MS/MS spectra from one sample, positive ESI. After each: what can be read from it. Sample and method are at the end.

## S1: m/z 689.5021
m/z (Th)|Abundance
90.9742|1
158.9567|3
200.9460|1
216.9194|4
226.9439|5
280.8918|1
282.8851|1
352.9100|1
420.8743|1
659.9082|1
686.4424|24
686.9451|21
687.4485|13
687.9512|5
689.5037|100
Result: Likely inorganic or metal-containing ion. Estimated probability 0.80. Retention time: 551 s.

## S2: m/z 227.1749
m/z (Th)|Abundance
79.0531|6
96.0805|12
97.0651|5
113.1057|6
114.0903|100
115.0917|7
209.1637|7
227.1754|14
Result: The ion is C12H23N2O2+. This scan alone may not settle the call. Estimated probability 0.97. Retention time: 74 s.

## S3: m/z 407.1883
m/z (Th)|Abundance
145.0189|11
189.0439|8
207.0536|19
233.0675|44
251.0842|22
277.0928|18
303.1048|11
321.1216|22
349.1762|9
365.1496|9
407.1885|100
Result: Ion formula probably C16H32NaO10+. This scan alone may not settle the call. Some main peaks are unassigned, so the spectrum may be mixed. Retention time: 177 s.

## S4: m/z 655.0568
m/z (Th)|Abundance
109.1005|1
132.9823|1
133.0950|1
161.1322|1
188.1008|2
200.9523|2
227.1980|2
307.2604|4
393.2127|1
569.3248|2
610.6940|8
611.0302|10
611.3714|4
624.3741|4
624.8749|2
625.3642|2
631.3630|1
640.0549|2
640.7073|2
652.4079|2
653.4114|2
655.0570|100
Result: Fragments with one fitting formula: 161.1322 C12H17+, 109.1005 C8H13+. Retention time: 446 s.

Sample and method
Source given for the study: Marine Sediment
Mass spectrometer: impact
Material: marine reef sediment
Extract: 50% methanol
Method: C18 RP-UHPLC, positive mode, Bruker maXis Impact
Dataset: SEED Sediment Samples Dec 2018
